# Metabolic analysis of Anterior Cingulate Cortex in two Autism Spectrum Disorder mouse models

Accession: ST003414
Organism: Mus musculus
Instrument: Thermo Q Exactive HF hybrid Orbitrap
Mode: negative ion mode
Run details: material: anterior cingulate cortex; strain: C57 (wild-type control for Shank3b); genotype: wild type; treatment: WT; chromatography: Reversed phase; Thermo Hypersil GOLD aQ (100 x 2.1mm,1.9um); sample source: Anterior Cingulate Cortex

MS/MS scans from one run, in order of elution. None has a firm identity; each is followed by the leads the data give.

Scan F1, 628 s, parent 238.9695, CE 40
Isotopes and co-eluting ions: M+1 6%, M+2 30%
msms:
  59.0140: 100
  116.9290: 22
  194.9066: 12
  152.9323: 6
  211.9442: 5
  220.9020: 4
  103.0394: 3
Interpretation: Ranked ion formulas (unconfirmed): C6H7O6S2- (47% of fragment height).

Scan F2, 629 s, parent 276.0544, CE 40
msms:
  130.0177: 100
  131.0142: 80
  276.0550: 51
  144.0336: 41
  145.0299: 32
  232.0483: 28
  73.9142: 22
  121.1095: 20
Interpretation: Unknown.

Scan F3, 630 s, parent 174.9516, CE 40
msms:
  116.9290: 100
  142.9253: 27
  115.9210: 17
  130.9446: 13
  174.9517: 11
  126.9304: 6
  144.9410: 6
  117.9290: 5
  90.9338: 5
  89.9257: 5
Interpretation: Likely inorganic or metal-containing ion. (p = 0.80)

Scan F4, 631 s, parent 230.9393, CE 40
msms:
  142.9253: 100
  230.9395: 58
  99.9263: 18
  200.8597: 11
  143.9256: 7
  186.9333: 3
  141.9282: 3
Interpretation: Likely inorganic or metal-containing ion. (p = 0.80) The spectrum may be mixed.

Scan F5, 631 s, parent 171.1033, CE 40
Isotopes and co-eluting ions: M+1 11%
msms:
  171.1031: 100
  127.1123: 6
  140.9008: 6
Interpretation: Ion formula C9H15O3-; adduct and structure open. This scan alone may not settle the call. (p = 0.93).
Peaks:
- m/z 171.1031 precursor
- m/z 127.1123 C8H15O- (loss of CO2)

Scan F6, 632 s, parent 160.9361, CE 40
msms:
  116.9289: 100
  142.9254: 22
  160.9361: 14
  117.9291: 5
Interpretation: Likely inorganic or metal-containing ion. (p = 0.80)

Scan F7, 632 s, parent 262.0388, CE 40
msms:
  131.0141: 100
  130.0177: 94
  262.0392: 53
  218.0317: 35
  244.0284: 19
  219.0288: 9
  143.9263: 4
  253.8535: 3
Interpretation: Likely metal adduct ion. (p = 0.60)

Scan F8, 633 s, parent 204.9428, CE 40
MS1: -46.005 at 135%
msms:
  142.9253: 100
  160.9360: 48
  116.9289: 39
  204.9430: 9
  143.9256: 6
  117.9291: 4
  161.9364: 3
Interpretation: Likely inorganic or metal-containing ion. (p = 0.80)

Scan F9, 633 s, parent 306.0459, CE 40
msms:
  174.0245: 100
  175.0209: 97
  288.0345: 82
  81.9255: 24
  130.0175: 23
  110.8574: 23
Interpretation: Ranked ion formulas (unconfirmed): C14H10ClFN3O2- (78% of fragment height). Mass differences fit H2O to 288.0345.

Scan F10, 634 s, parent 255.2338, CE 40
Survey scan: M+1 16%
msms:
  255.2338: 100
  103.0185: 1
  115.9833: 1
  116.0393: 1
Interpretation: Best ion formula, uncertain: C16H31O2-.

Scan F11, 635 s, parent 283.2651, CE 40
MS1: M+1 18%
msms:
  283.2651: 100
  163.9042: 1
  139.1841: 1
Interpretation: Best ion formula, uncertain: C18H35O2-. This scan alone may not settle the call.

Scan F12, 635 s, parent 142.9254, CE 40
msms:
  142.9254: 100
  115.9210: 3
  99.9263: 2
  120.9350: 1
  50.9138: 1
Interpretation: Best ion formula, uncertain: C3BrN2-. This scan alone may not settle the call.

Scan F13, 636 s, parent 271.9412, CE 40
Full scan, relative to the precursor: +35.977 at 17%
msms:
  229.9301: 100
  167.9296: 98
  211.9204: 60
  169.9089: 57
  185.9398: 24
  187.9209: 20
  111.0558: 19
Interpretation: Likely inorganic or metal-containing ion. (p = 0.80)

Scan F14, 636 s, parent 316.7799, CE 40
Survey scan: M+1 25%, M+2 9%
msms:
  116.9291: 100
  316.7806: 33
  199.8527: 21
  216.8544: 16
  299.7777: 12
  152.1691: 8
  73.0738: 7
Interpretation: Likely inorganic or metal-containing ion. (p = 0.80)

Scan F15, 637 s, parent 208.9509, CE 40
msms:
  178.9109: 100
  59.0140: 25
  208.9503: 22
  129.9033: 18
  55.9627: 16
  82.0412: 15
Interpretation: Likely inorganic or metal-containing ion. (p = 0.80) The spectrum may be mixed.

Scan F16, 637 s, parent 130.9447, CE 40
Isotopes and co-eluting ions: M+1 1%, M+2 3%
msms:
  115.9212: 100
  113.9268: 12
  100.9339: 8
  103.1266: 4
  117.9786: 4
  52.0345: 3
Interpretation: Likely inorganic or metal-containing ion. (p = 0.80)

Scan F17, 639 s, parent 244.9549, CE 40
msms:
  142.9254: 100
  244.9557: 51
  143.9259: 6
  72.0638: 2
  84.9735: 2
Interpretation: Likely inorganic or metal-containing ion. (p = 0.65)

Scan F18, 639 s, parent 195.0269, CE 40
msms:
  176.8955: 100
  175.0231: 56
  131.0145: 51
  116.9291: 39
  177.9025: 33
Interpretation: Likely inorganic or metal-containing ion. (p = 0.80)

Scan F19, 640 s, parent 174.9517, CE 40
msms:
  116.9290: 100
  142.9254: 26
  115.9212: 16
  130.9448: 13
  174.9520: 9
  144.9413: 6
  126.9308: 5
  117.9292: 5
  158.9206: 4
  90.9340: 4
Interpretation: Likely inorganic or metal-containing ion. (p = 0.80)

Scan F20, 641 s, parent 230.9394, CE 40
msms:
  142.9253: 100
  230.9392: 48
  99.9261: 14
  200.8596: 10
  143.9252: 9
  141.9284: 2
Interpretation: Likely inorganic or metal-containing ion. (p = 0.80) The spectrum may be mixed.

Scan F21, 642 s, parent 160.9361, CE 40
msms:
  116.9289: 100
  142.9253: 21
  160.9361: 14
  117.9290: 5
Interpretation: Likely inorganic or metal-containing ion. (p = 0.80)

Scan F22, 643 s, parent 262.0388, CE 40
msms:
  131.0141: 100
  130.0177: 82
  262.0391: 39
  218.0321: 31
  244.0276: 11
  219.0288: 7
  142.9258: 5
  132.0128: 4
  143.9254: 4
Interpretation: Likely metal adduct ion. (p = 0.60)

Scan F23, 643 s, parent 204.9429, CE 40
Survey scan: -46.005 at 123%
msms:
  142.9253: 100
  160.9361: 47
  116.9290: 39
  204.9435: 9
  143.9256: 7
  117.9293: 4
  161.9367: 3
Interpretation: Likely inorganic or metal-containing ion. (p = 0.80)

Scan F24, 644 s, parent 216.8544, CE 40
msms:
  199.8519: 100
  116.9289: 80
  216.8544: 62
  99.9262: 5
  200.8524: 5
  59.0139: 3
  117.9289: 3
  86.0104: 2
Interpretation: Likely inorganic or metal-containing ion. (p = 0.80)

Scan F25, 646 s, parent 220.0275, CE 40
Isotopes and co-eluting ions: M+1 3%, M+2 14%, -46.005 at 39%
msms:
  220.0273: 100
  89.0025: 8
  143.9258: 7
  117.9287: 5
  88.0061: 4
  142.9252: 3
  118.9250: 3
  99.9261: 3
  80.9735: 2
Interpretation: Likely inorganic or metal-containing ion. This scan alone may not settle the call. (p = 0.78)

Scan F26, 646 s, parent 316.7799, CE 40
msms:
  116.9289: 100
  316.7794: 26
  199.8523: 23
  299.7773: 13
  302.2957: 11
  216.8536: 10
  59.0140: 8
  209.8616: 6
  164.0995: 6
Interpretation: Likely inorganic or metal-containing ion. (p = 0.80)

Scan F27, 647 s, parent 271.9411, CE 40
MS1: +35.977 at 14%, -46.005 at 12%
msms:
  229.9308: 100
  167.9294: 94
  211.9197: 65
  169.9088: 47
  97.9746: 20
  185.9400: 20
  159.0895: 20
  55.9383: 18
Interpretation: Likely inorganic or metal-containing ion. (p = 0.80)

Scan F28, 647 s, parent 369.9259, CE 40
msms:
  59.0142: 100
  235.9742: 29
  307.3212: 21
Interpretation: Likely inorganic or metal-containing ion. This scan alone may not settle the call. (p = 0.78) The spectrum may be mixed.

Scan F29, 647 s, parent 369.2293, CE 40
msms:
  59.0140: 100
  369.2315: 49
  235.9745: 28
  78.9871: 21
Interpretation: Best ion formula, uncertain: C20H33O6-. (p = 0.90) The spectrum may be mixed.
Peaks:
- m/z 369.2315 precursor
- m/z 59.0140 C2H3O2-
Ranked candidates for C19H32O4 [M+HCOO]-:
- 1-Acetoxy-2-hydroxy-16-heptadecyn-4-one, C#CCCCCCCCCCCCC(=O)CC(O)COC(C)=O 30%
- none of these 70%

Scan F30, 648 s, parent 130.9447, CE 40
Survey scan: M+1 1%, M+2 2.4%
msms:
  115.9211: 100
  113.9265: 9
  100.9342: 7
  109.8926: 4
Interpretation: Likely inorganic or metal-containing ion. (p = 0.80)
